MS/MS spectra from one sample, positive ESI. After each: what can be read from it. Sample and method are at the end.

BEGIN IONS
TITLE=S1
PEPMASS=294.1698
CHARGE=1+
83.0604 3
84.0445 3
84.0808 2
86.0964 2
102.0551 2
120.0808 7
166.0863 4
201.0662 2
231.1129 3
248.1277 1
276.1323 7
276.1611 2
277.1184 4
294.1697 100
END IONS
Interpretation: Ion formula probably C16H24NO4+. This scan alone may not settle the call. Estimated probability 0.90. tR 2.4 min.
Peak formulas, by exact mass: 294.1697 C16H24NO4+ precursor; 248.1277 C14H18NO3+; 166.0863 C9H12NO2+; 120.0808 C8H10N+; 102.0551 C4H8NO2+; 86.0964 C5H12N+; 84.0808 C5H10N+; 84.0445 C4H6NO+

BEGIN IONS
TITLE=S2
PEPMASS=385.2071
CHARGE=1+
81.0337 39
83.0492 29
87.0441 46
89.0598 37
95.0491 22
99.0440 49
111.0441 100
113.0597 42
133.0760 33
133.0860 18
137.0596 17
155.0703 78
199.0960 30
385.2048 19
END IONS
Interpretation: Low-mass fragments fit 155.0703 C8H11O3+, 133.0860 C6H13O3+, 133.0760 C8H9N2+, 113.0597 C6H9O2+, 111.0441 C6H7O2+, 99.0440 C5H7O2+, 95.0491 C6H7O+, 89.0598 C4H9O2+, 87.0441 C4H7O2+, 83.0492 C5H7O+, 81.0337 C5H5O+. tR 2.5 min.

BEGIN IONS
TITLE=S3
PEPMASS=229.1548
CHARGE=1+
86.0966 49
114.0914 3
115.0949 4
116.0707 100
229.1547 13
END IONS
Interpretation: Tentatively H-Ile-Pro-OH, CCC(C)C(N)C(=O)N1CCCC1C(=O)O or a related isomer (C11H20N2O3, [M+H]+). Estimated probability 0.51. tR 2.6 min.
Peak formulas, by exact mass: 229.1547 C11H21N2O3+ precursor; 116.0707 C5H10NO2+; 86.0966 C5H12N+
Ranked candidates for C11H20N2O3 [M+H]+: 0.18 H-Ile-Pro-OH, CCC(C)C(N)C(=O)N1CCCC1C(=O)O; 0.14 Leucylproline, CC(C)CC(N)C(=O)N1CCCC1C(=O)O; 0.68 other

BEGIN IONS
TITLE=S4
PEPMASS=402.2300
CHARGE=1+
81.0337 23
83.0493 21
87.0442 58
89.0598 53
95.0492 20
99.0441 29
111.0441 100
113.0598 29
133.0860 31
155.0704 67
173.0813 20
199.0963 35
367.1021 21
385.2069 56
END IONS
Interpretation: Ranked ion formulas (unconfirmed): C20H36NO5S+, score 0.76. If C20H36NO5S+: fragment formulas: 199.0963 C10H15O4+, 173.0813 C8H13O4+, 155.0704 C8H11O3+, 113.0598 C6H9O2+, 111.0441 C6H7O2+, 99.0441 C5H7O2+, 95.0492 C6H7O+, 87.0442 C4H7O2+, 83.0493 C5H7O+, 81.0337 C5H5O+. tR 2.6 min.

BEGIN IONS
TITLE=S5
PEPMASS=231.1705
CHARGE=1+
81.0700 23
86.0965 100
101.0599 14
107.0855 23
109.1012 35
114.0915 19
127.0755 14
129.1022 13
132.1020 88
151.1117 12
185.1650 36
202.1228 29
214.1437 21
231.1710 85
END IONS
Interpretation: C11H23N2O3+; most likely C11H22N2O3 as [M+H]+. No structure assigned. Likely class: Carboxylic acids and derivatives. This scan alone may not settle the call. Estimated probability 0.92. tR 2.6 min.
Peak formulas, by exact mass: 231.1710 C11H23N2O3+ precursor; 214.1437 C11H20NO3+; 185.1650 C10H21N2O+; 151.1117 C10H15O+; 132.1020 C6H14NO2+; 129.1022 C6H13N2O+; 127.0755 C7H11O2+; 114.0915 C6H12NO+; 109.1012 C8H13+; 107.0855 C8H11+; 101.0599 C5H9O2+; 86.0965 C5H12N+; 81.0700 C6H9+

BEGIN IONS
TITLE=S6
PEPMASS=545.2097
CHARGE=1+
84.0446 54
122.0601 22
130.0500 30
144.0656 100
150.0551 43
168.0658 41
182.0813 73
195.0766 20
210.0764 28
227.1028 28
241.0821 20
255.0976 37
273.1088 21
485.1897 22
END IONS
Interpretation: Ion formula probably C22H33N4O12+. Estimated probability 0.89. tR 2.6 min.
Peak formulas, by exact mass: 273.1088 C11H17N2O6+; 255.0976 C11H15N2O5+; 241.0821 C10H13N2O5+; 227.1028 C10H15N2O4+; 210.0764 C10H12NO4+; 195.0766 C9H11N2O3+; 182.0813 C9H12NO3+; 168.0658 C8H10NO3+; 150.0551 C8H8NO2+; 144.0656 C6H10NO3+; 130.0500 C5H8NO3+; 122.0601 C7H8NO+; 84.0446 C4H6NO+

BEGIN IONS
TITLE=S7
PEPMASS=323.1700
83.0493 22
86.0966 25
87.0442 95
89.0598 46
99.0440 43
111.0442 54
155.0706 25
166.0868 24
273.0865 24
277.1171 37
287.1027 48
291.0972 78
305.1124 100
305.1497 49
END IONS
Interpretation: Low-mass fragments fit 166.0868 C9H12NO2+, 111.0442 C6H7O2+, 99.0440 C5H7O2+, 89.0598 C4H9O2+, 87.0442 C4H7O2+, 86.0966 C5H12N+, 83.0493 C5H7O+. tR 2.7 min.

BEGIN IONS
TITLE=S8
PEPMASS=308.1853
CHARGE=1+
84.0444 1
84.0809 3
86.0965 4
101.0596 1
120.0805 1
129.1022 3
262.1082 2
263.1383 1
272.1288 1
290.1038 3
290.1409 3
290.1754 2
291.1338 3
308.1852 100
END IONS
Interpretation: Ion formula probably C17H26NO4+. tR 2.8 min.

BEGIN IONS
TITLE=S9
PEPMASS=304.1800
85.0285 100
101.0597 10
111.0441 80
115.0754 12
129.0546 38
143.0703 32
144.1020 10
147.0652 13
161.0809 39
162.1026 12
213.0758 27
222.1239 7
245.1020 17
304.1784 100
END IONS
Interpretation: Low-mass fragments fit 162.1026 C9H12N3+, 144.1020 C7H14NO2+, 115.0754 C6H11O2+, 111.0441 C6H7O2+, 101.0597 C5H9O2+, 85.0285 C4H5O2+. tR 3.0 min.

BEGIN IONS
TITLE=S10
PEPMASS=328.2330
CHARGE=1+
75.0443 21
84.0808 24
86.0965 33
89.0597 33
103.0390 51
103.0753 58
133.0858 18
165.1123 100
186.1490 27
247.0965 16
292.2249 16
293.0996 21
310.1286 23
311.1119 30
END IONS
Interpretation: Ion formula probably C14H34NO7+. This scan alone may not settle the call. Estimated probability 0.79. tR 3.0 min.
Peak formulas, by exact mass: 165.1123 C7H17O4+; 133.0858 C6H13O3+; 103.0753 C5H11O2+; 103.0390 C4H7O3+; 89.0597 C4H9O2+; 75.0443 C3H7O2+

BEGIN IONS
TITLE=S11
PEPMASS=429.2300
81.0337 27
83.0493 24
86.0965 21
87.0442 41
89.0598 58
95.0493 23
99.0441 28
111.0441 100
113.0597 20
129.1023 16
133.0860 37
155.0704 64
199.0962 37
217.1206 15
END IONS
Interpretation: Low-mass fragments fit 155.0704 C8H11O3+, 133.0860 C6H13O3+, 129.1023 C6H13N2O+, 113.0597 C6H9O2+, 111.0441 C6H7O2+, 99.0441 C5H7O2+, 95.0493 C6H7O+, 89.0598 C4H9O2+, 87.0442 C4H7O2+, 86.0965 C5H12N+, 83.0493 C5H7O+, 81.0337 C5H5O+. tR 3.0 min.

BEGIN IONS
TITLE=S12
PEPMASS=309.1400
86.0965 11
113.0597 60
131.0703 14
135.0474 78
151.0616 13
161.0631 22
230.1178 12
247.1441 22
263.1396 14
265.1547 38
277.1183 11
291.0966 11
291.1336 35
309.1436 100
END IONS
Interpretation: Probably not a sample metabolite as such: calcium adduct ion, CaC10H27N3O3S+. Estimated probability 0.53. tR 3.1 min.

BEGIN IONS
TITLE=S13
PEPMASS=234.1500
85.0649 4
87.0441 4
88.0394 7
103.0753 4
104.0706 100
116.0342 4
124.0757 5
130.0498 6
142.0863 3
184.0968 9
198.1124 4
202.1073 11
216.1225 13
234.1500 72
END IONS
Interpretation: Ion formula probably C14H20NO2+. Estimated probability 0.88. tR 3.1 min.
Peak formulas, by exact mass: 234.1500 C14H20NO2+ precursor; 124.0757 C7H10NO+; 104.0706 C4H10NO2+; 88.0394 C3H6NO2+

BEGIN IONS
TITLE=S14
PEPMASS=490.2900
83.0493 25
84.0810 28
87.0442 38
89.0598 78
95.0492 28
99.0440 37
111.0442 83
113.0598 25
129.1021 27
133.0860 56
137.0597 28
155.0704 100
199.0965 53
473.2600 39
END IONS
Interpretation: Low-mass fragments fit 155.0704 C8H11O3+, 133.0860 C6H13O3+, 129.1021 C6H13N2O+, 113.0598 C6H9O2+, 111.0442 C6H7O2+, 99.0440 C5H7O2+, 95.0492 C6H7O+, 89.0598 C4H9O2+, 87.0442 C4H7O2+, 84.0810 C5H10N+, 83.0493 C5H7O+. Ranked ion formulas (unconfirmed): C26H40N3O6+, score 0.38. tR 3.1 min.

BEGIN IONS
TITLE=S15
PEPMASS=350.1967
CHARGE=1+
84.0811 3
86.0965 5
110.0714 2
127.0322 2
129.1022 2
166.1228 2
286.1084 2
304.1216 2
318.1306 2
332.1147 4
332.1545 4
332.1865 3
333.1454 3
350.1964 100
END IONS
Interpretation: Ion formula probably C19H28NO5+. This scan alone may not settle the call. tR 3.1 min.

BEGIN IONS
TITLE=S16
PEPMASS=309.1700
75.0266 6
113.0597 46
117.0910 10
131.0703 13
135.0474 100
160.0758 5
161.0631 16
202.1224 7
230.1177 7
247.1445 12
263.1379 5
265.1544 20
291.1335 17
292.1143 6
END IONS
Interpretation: Low-mass fragments fit 131.0703 C6H11O3+, 117.0910 C6H13O2+, 113.0597 C6H9O2+. tR 3.1 min.

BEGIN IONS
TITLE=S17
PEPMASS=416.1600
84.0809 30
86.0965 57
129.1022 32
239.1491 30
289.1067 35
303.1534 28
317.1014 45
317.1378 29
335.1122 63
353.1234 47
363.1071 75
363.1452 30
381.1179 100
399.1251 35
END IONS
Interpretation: Low-mass fragments fit 129.1022 C6H13N2O+, 86.0965 C5H12N+, 84.0809 C5H10N+. tR 3.2 min.

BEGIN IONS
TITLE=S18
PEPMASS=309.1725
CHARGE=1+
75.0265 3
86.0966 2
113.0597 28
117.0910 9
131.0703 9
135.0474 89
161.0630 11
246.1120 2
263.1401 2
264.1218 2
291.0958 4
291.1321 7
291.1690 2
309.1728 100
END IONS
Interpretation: Ion formula probably C14H29O5S+. Estimated probability 0.59. tR 3.2 min.
Peak formulas, by exact mass: 309.1728 C14H29O5S+ precursor; 161.0630 C7H13O2S+; 135.0474 C5H11O2S+; 131.0703 C6H11O3+; 117.0910 C6H13O2+; 113.0597 C6H9O2+

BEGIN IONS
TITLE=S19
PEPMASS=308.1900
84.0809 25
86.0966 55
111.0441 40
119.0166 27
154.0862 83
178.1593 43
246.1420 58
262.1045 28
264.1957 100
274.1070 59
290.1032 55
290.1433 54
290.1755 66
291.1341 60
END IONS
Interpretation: Low-mass fragments fit 86.0966 C5H12N+, 84.0809 C5H10N+. tR 3.3 min.

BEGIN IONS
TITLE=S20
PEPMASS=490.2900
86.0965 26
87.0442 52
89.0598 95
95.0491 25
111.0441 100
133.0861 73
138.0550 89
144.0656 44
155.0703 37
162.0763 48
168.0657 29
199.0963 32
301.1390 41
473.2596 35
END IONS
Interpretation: Low-mass fragments fit 168.0657 C8H10NO3+, 162.0763 C6H12NO4+, 155.0703 C8H11O3+, 144.0656 C6H10NO3+, 138.0550 C7H8NO2+, 133.0861 C6H13O3+, 111.0441 C6H7O2+, 95.0491 C6H7O+, 89.0598 C4H9O2+, 87.0442 C4H7O2+, 86.0965 C5H12N+. Ranked ion formulas (unconfirmed): C26H40N3O6+, score 0.39. tR 3.4 min.

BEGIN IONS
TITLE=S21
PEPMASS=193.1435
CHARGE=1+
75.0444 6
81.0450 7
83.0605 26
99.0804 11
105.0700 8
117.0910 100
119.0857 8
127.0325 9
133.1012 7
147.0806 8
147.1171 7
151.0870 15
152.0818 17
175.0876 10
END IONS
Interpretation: C9H21O4+; most likely C9H20O4 as [M+H]+. No structure assigned. Estimated probability 0.84. tR 3.5 min.
Peak formulas, by exact mass: 117.0910 C6H13O2+; 105.0700 C8H9+; 99.0804 C6H11O+; 75.0444 C3H7O2+

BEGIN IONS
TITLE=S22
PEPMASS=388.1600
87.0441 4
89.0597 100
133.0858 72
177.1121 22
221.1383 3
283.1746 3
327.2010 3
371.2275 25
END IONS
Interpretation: C17H26NO9+; most likely C17H22O9 as [M+NH4]+. No structure assigned. Estimated probability 0.87. tR 3.5 min.
Peak formulas, by exact mass: 177.1121 C8H17O4+; 133.0858 C6H13O3+; 89.0597 C4H9O2+

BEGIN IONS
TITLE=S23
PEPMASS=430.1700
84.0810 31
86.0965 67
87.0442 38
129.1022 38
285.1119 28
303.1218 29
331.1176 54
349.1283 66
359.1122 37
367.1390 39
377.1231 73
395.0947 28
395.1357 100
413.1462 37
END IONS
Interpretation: Ion formula C19H28NO10+; adduct and structure open. Estimated probability 1.00. tR 3.6 min.
Peak formulas, by exact mass: 377.1231 C19H21O8+; 367.1390 C18H23O8+; 359.1122 C19H19O7+; 349.1283 C18H21O7+; 331.1176 C18H19O6+; 303.1218 C17H19O5+; 285.1119 C17H17O4+; 87.0442 C4H7O2+

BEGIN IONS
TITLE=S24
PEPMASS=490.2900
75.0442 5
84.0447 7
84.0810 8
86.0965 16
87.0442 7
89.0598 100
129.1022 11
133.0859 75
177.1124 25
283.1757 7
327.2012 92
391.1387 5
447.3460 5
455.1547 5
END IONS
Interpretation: Low-mass fragments fit 133.0859 C6H13O3+, 129.1022 C6H13N2O+, 89.0598 C4H9O2+, 87.0442 C4H7O2+, 86.0965 C5H12N+, 84.0810 C5H10N+, 84.0447 C4H6NO+, 75.0442 C3H7O2+. tR 3.6 min.

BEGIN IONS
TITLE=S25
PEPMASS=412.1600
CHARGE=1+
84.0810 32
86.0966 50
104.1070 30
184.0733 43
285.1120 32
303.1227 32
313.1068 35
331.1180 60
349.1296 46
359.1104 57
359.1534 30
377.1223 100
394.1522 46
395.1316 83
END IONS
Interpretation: Mass differences fit H2O + NH3 to 377.1223. Low-mass fragments fit 104.1070 C5H14NO+, 86.0966 C5H12N+, 84.0810 C5H10N+. tR 3.6 min.

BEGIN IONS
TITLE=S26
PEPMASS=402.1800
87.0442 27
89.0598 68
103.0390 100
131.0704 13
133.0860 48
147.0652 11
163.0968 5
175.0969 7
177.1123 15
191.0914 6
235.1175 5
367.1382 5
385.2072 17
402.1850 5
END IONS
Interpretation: Probably not a sample metabolite as such: calcium adduct ion, CaC17H32NO7+. This scan alone may not settle the call. Estimated probability 0.84. tR 3.7 min.

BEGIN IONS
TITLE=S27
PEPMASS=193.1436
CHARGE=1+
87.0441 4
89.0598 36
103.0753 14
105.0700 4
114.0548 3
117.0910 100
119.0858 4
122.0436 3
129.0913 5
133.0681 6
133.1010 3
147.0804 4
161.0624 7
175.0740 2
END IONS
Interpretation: C9H21O4+; most likely C9H20O4 as [M+H]+. No structure assigned. Estimated probability 0.84. tR 3.7 min.
Peak formulas, by exact mass: 129.0913 C7H13O2+; 117.0910 C6H13O2+; 103.0753 C5H11O2+; 89.0598 C4H9O2+

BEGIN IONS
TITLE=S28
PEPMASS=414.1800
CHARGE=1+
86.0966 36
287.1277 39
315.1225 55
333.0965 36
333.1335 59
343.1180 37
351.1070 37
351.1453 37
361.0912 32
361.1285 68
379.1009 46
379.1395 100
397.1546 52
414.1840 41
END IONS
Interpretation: Reads as metal adduct ion. Estimated probability 0.75. tR 3.8 min.

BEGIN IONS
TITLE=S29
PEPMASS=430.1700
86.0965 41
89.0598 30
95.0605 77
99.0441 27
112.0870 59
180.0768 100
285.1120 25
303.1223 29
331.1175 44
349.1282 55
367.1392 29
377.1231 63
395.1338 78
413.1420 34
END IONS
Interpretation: Ion formula C19H28NO10+; adduct and structure open. This scan alone may not settle the call. Estimated probability 0.94. tR 3.9 min.
Peak formulas, by exact mass: 395.1338 C19H23O9+; 377.1231 C19H21O8+; 367.1392 C18H23O8+; 349.1282 C18H21O7+; 331.1175 C18H19O6+; 303.1223 C17H19O5+; 285.1120 C17H17O4+; 99.0441 C5H7O2+; 89.0598 C4H9O2+

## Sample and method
Source given for the study: environmental samples
Instrument: Q Exactive
Study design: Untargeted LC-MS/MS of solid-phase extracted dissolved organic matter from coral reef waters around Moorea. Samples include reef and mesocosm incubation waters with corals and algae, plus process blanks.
Setting: coral reef, Moorea
Material: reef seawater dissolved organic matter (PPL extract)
Extract: solid-phase extraction (PPL)
Project: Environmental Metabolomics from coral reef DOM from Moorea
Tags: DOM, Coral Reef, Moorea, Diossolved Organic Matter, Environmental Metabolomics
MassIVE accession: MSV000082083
